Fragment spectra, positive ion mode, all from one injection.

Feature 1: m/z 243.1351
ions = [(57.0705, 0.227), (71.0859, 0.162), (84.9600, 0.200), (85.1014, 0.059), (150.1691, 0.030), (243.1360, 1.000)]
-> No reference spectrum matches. No formula scored well. RT 6.1 min.

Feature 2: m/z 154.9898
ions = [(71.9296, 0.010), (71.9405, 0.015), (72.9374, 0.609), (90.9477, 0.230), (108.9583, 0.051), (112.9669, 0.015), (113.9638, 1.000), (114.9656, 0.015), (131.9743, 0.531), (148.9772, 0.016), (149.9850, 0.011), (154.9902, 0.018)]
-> Reads as inorganic or metal-containing ion. Estimated probability 0.80. RT 5.0 min.

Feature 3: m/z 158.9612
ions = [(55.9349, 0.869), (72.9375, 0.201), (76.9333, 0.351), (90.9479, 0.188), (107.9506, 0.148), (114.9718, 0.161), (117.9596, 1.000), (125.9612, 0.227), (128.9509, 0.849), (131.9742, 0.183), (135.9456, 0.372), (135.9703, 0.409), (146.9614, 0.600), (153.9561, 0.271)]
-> Reads as inorganic or metal-containing ion. Estimated probability 0.80. RT 6.5 min.

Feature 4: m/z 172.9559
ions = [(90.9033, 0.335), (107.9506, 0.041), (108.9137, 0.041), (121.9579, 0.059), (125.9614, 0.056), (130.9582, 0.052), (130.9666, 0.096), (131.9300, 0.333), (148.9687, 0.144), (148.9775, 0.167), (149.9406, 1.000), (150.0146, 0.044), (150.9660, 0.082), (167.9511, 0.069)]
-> Reads as inorganic or metal-containing ion. Estimated probability 0.80. RT 5.0 min.

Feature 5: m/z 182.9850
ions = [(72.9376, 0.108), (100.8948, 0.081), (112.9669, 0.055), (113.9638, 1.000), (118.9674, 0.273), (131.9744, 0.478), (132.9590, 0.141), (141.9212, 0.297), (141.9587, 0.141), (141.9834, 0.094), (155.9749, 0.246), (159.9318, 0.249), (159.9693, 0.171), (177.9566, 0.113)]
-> Reads as inorganic or metal-containing ion. Estimated probability 0.80. RT 6.5 min.

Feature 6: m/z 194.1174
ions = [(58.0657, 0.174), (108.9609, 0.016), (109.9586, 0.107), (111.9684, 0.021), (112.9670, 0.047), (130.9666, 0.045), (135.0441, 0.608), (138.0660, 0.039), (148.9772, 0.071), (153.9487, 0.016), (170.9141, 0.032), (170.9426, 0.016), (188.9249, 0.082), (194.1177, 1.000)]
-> Ion formula C11H16NO2+; adduct and structure open. A better scan would help confirm this. Estimated probability 0.97. RT 6.5 min.
Possible structures for C11H16NO2 [M]+ (probability): 47% (4-carboxyphenyl)methyl-trimethylazanium, C[N+](C)(C)Cc1ccc(C(=O)O)cc1; 53% other
Fragment ions: 58.0657 = C3H8N+; 135.0441 = C8H7O2+ (loss of C3H9N); 194.1177 = precursor

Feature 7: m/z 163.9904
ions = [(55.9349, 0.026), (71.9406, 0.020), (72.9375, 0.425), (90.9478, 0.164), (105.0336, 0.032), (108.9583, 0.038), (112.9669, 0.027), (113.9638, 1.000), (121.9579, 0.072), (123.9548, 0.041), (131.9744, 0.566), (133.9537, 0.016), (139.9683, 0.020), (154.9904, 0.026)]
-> Reads as inorganic or metal-containing ion. Estimated probability 0.80. RT 6.6 min.

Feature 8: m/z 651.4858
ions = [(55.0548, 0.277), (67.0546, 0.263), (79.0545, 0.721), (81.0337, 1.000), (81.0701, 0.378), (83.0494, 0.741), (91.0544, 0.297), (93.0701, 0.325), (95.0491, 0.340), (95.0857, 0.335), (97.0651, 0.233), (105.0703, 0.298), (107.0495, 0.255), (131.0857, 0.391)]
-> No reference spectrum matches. Ranked ion formulas (unconfirmed): C38H67O8+ (score 0.24, explains 100%). RT 4.3 min.

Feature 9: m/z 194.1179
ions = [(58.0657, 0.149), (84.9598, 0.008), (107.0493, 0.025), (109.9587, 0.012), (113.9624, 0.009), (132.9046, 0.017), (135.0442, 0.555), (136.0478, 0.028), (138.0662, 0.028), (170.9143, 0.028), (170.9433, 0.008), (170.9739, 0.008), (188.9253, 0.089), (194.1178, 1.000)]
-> Tentatively (4-carboxyphenyl)methyl-trimethylazanium, C[N+](C)(C)Cc1ccc(C(=O)O)cc1 or a related isomer (C11H16NO2, [M]+). Estimated probability 0.51. RT 3.1 min.
Possible structures for C11H16NO2 [M]+ (probability): 39% (4-carboxyphenyl)methyl-trimethylazanium, C[N+](C)(C)Cc1ccc(C(=O)O)cc1; 3% (3-carboxyphenyl)methyl-trimethylazanium, C[N+](C)(C)Cc1cccc(C(=O)O)c1; 58% other
Fragment ions: 58.0657 = C3H8N+; 107.0493 = C7H7O+ (loss of C4H9NO); 135.0442 = C8H7O2+ (loss of C3H9N); 194.1178 = precursor

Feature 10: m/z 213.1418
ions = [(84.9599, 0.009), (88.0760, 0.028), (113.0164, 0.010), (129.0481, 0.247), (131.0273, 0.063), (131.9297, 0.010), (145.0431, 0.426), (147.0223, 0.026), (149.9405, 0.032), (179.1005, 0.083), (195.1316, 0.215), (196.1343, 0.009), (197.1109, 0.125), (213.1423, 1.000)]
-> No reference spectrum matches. No formula scored well. Precursor loses H2O to 195.1316. RT 3.6 min.

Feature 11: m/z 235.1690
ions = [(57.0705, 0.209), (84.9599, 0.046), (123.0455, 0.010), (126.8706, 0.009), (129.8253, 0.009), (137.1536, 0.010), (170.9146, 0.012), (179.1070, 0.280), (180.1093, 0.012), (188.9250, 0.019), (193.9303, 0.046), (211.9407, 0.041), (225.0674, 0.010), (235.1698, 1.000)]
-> Likely 3,5-Ditert-butyl-4-hydroxybenzaldehyde, CC(C)(C)c1cc(C=O)cc(C(C)(C)C)c1O (C15H22O2, [M+H]+). A better scan would help confirm this. Estimated probability 0.82. RT 6.3 min.
Possible structures for C15H22O2 [M+H]+ (probability): 82% 3,5-Ditert-butyl-4-hydroxybenzaldehyde, CC(C)(C)c1cc(C=O)cc(C(C)(C)C)c1O; 6% 3,5-Di-tert-butylsalicylaldehyde, CC(C)(C)c1cc(C=O)c(O)c(C(C)(C)C)c1; 12% other
Fragment ions: 57.0705 = C4H9+; 179.1070 = C11H15O2+ (loss of C4H8); 235.1698 = precursor

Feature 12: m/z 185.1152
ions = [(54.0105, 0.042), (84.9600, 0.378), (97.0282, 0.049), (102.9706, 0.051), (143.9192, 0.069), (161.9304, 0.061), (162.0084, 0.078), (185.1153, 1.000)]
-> Reads as inorganic or metal-containing ion. Estimated probability 0.80. RT 2.9 min.

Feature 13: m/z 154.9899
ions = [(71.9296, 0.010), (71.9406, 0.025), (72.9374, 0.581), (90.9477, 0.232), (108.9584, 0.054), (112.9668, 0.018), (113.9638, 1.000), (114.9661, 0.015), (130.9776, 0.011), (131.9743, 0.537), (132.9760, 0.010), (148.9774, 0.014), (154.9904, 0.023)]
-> Reads as inorganic or metal-containing ion. Estimated probability 0.80. RT 6.0 min.

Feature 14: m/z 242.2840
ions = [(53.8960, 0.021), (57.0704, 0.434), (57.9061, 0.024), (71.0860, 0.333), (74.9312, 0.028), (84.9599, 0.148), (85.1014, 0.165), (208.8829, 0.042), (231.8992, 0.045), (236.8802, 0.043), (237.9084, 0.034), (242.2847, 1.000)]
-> Ion formula C16H36N+; adduct and structure open. Likely class: Organonitrogen compounds. A better scan would help confirm this. Estimated probability 0.98. RT 6.5 min.
Fragment ions: 57.0704 = C4H9+; 71.0860 = C5H11+; 85.1014 = C6H13+; 242.2847 = precursor

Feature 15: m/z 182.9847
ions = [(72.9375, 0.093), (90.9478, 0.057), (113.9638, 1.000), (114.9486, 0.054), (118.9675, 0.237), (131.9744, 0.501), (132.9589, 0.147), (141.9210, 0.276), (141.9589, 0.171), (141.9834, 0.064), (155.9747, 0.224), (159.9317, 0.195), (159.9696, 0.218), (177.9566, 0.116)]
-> Reads as inorganic or metal-containing ion. Estimated probability 0.80. RT 6.0 min.

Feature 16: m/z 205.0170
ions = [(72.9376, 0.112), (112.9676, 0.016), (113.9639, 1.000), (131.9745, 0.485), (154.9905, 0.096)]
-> Reads as inorganic or metal-containing ion. Estimated probability 0.80. RT 6.3 min.

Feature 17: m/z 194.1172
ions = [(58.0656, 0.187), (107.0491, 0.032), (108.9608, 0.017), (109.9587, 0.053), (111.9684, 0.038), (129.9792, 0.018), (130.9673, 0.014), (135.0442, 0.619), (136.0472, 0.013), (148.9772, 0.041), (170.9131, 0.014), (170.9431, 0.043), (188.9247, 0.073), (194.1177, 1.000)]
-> Ion formula C11H16NO2+; adduct and structure open. A better scan would help confirm this. Estimated probability 0.95. RT 5.5 min.
Fragment ions: 58.0656 = C3H8N+; 107.0491 = C7H7O+ (loss of C4H9NO); 135.0442 = C8H7O2+ (loss of C3H9N); 194.1177 = precursor

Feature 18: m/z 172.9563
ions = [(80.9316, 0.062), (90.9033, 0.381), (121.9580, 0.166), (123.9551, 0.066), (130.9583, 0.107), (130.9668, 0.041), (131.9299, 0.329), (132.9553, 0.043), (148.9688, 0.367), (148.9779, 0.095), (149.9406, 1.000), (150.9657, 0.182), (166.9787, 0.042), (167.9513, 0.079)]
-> Reads as inorganic or metal-containing ion. Estimated probability 0.80. RT 6.5 min.

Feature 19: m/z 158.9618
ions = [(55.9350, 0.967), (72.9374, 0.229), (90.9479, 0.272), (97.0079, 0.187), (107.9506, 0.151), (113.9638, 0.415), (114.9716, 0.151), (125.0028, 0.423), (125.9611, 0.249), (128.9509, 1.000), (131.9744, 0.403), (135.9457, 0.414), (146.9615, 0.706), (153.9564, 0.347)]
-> Reads as inorganic or metal-containing ion. Estimated probability 0.80. RT 2.6 min.

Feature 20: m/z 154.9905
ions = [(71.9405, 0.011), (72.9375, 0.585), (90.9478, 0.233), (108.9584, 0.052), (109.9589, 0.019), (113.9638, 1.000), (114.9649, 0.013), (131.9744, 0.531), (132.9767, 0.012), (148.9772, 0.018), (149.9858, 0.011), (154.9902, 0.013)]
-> Reads as inorganic or metal-containing ion. Estimated probability 0.80. RT 2.9 min.

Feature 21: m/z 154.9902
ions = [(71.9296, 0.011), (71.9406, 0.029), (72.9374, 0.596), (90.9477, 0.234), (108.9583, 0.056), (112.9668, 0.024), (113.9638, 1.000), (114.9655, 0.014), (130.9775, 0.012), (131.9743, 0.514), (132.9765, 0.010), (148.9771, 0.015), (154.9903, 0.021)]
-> Reads as inorganic or metal-containing ion. Estimated probability 0.80. RT 6.5 min.

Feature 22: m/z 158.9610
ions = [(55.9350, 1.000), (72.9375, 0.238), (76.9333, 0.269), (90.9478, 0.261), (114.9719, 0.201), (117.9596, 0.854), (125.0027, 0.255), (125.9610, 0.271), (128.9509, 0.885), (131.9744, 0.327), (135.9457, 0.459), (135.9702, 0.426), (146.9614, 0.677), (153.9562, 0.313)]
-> Reads as inorganic or metal-containing ion. Estimated probability 0.80. RT 5.5 min.

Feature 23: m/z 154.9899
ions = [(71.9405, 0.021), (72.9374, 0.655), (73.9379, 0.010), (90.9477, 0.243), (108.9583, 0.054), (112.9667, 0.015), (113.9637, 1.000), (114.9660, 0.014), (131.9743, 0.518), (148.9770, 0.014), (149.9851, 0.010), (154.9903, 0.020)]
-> Reads as inorganic or metal-containing ion. Estimated probability 0.80. RT 5.5 min.

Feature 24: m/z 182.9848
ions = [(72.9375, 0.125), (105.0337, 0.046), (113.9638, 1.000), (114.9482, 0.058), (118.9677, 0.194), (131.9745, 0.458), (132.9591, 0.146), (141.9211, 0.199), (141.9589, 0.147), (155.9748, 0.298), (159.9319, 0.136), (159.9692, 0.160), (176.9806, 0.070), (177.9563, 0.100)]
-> Reads as inorganic or metal-containing ion. Estimated probability 0.80. RT 5.5 min.

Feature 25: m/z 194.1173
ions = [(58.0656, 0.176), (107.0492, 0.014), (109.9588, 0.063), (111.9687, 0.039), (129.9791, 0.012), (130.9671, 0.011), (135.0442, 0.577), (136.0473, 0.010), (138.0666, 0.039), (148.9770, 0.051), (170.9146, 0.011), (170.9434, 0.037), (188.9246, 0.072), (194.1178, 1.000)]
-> Ion formula probably C11H16NO2+. Another ion of the same compound would help confirm this. Estimated probability 0.84. RT 5.0 min.
Fragment ions: 58.0656 = C3H8N+; 135.0442 = C8H7O2+ (loss of C3H9N); 194.1178 = precursor

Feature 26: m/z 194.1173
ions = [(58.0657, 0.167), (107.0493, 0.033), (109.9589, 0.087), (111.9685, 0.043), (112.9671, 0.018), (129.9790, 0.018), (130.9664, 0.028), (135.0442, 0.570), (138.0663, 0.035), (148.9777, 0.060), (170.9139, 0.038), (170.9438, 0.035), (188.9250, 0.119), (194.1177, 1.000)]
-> Ion formula C11H16NO2+; adduct and structure open. A better scan would help confirm this. Estimated probability 0.97. RT 6.0 min.
Possible structures for C11H16NO2 [M]+ (probability): 47% (4-carboxyphenyl)methyl-trimethylazanium, C[N+](C)(C)Cc1ccc(C(=O)O)cc1; 53% other
Fragment ions: 58.0657 = C3H8N+; 107.0493 = C7H7O+ (loss of C4H9NO); 135.0442 = C8H7O2+ (loss of C3H9N); 194.1177 = precursor

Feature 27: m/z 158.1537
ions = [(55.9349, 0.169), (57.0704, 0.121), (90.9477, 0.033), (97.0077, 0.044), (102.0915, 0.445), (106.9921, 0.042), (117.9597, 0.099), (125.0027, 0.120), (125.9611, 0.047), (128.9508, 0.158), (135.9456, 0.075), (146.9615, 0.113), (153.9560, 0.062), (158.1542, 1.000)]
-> Likely formula C9H19NO ([M+H]+, ion C9H20NO+). RT 4.6 min.

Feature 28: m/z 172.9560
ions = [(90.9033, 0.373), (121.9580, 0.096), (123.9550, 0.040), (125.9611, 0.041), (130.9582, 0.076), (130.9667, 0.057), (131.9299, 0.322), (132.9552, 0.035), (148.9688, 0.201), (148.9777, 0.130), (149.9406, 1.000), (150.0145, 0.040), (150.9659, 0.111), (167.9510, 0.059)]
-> Reads as inorganic or metal-containing ion. Estimated probability 0.80. RT 6.0 min.

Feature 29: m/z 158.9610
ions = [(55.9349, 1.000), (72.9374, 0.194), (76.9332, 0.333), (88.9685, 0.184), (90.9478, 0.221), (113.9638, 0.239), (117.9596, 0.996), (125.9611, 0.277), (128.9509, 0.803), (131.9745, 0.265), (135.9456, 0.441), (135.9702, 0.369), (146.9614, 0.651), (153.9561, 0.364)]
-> Reads as inorganic or metal-containing ion. Estimated probability 0.80. RT 6.0 min.

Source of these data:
Mass spectrometer: Q Exactive
Method: C18 RP-UHPLC Q Exactive positive
Run type: blank
Study: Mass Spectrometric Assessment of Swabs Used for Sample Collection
Keywords: Swab, metabolomics, GNPS, feces
